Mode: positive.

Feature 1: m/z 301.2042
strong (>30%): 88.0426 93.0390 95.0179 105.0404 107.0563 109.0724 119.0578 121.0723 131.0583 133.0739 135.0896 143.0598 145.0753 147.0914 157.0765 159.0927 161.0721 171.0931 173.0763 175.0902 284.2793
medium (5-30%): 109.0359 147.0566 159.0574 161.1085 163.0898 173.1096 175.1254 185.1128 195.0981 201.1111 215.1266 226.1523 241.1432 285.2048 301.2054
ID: Small ions: 157.0765 C10H9N2+. No confident formula. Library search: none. Elutes at 281 s.

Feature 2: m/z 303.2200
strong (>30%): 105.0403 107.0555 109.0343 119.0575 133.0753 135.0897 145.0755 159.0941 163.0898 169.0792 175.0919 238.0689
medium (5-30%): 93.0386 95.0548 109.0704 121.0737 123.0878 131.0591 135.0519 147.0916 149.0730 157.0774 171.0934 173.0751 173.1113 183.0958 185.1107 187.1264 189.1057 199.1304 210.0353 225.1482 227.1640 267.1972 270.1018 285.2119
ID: Losses from the precursor: 2 H2O to 267.1972. No confident formula. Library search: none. Elutes at 21 s.

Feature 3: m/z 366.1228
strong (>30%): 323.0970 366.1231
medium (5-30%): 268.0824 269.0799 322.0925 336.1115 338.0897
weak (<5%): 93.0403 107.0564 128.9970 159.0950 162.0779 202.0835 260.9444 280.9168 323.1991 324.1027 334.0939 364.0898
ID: Losses from the precursor: C2H4 to 338.0897, CH2O to 336.1115. No confident formula. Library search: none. Elutes at 207 s.

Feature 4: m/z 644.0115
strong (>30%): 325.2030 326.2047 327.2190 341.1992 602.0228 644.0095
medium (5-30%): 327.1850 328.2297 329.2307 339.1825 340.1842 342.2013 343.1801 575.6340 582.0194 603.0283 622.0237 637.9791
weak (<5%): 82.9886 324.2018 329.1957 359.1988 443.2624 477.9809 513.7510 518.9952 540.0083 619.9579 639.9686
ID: Reads as inorganic or metal-containing ion. A better scan would help confirm this. Elutes at 3 s.

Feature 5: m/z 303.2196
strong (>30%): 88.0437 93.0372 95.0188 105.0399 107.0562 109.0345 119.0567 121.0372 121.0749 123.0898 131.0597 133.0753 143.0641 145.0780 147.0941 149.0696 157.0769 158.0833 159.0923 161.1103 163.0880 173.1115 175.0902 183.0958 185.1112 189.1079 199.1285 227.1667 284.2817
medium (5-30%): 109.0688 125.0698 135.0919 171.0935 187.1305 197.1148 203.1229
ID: Small ions: 135.0919 C8H11N2+. No confident formula. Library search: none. Elutes at 280 s.

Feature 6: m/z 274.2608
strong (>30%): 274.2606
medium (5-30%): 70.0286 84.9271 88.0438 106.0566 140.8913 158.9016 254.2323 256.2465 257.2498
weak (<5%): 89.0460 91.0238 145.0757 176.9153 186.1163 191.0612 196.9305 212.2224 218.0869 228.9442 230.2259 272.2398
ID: Small ions: 70.0286 C3H4NO+. No confident formula. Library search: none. Elutes at 232 s.

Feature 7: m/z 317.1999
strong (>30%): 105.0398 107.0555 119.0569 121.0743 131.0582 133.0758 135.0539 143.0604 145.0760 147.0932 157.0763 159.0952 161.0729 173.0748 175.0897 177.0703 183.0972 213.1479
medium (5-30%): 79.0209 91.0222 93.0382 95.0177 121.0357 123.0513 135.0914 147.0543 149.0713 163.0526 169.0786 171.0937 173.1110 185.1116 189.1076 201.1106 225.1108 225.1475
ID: Small ions: 157.0763 C10H9N2+, 145.0760 C9H9N2+, 143.0604 C9H7N2+, 135.0914 C8H11N2+, 133.0758 C8H9N2+. No confident formula. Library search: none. Elutes at 190 s.

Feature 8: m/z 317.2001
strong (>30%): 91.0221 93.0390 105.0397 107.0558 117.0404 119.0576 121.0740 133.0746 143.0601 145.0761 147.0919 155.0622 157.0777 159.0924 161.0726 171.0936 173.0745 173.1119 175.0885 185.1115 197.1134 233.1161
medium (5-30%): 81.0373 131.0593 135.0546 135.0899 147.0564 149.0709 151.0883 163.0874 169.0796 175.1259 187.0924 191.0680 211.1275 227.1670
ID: Small ions: 147.0919 C9H11N2+, 145.0761 C9H9N2+, 143.0601 C9H7N2+. No confident formula. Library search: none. Elutes at 160 s.

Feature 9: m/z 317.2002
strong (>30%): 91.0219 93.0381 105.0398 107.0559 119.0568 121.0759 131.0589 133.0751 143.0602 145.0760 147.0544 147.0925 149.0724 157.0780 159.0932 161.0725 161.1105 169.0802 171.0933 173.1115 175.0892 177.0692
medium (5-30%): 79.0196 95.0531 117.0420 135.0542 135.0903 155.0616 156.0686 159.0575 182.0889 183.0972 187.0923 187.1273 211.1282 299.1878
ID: Small ions: 145.0760 C9H9N2+, 143.0602 C9H7N2+, 121.0759 C7H9N2+. No confident formula. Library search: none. Elutes at 86 s.

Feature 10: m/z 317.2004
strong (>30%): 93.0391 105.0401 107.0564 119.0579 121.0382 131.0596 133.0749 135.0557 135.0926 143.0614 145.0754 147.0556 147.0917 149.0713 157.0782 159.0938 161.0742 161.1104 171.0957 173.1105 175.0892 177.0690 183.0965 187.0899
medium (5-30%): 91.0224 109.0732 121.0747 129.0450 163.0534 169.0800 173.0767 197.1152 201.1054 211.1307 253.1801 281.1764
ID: Small ions: 147.0917 C9H11N2+, 129.0450 C8H5N2+. No confident formula. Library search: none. Elutes at 116 s.

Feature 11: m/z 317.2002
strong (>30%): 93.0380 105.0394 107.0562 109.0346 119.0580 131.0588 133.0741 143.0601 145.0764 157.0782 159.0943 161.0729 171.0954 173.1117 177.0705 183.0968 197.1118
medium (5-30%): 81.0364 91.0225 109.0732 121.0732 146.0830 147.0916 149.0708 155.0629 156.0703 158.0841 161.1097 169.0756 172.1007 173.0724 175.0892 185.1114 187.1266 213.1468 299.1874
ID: Small ions: 147.0916 C9H11N2+, 145.0764 C9H9N2+, 143.0601 C9H7N2+. No confident formula. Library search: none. Elutes at 2 s.

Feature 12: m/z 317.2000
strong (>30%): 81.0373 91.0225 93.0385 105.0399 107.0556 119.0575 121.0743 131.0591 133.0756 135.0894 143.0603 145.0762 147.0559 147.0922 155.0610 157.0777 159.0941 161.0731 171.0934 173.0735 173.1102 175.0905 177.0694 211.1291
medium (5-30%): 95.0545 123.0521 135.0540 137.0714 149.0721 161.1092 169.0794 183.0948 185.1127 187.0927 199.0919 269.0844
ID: Small ions: 147.0922 C9H11N2+, 145.0762 C9H9N2+, 143.0603 C9H7N2+, 133.0756 C8H9N2+. No confident formula. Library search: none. Elutes at 268 s.

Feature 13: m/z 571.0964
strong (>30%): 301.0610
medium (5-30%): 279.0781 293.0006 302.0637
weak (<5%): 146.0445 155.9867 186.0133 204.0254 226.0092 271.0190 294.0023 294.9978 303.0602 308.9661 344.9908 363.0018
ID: Ranked ion formulas (unconfirmed): C25H23N4O8S2+ (100% of fragment height). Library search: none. Elutes at 27 s.

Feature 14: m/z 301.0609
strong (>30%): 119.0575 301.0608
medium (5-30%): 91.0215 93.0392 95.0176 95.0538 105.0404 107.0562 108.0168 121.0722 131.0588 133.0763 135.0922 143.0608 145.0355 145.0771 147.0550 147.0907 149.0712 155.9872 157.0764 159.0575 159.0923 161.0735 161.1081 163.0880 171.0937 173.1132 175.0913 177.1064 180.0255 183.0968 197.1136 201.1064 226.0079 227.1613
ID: Small ions: 159.0923 C10H11N2+, 157.0764 C10H9N2+, 143.0608 C9H7N2+, 135.0922 C8H11N2+, 133.0763 C8H9N2+. Commonly read as 159.0923 (tryptophan immonium), though other structures fit. No confident formula. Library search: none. Elutes at 28 s.

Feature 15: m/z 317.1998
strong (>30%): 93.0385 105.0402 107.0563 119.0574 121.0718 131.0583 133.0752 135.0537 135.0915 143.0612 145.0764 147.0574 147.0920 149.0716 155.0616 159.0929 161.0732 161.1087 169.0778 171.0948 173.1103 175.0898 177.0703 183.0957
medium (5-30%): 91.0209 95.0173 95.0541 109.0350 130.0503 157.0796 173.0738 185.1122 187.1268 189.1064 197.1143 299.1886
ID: Losses from the precursor: H2O to 299.1886. Small ions: 147.0920 C9H11N2+, 145.0764 C9H9N2+, 135.0915 C8H11N2+. No confident formula. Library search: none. Elutes at 46 s.

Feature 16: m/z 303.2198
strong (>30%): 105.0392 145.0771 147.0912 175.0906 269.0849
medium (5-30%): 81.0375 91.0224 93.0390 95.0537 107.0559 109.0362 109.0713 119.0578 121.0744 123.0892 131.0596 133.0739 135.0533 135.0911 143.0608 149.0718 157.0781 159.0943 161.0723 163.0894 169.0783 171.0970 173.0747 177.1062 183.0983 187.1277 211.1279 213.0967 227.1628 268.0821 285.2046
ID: Small ions: 143.0608 C9H7N2+. No confident formula. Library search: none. Elutes at 213 s.

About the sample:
The study covers: Sarcophyton glaucum, Sarcophyton trocheliophorum
Mass spectrometer: maXis
Preparation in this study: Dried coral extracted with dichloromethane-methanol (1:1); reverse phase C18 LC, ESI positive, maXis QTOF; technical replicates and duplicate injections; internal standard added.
Sample metadata: method: C18 reverse phase, ESI positive, maXis
Dataset: Sarcophyton coral samples from Palau
Keywords: Sarcophyton, cembrane, cembranoid, terpene, diterpene, Palau
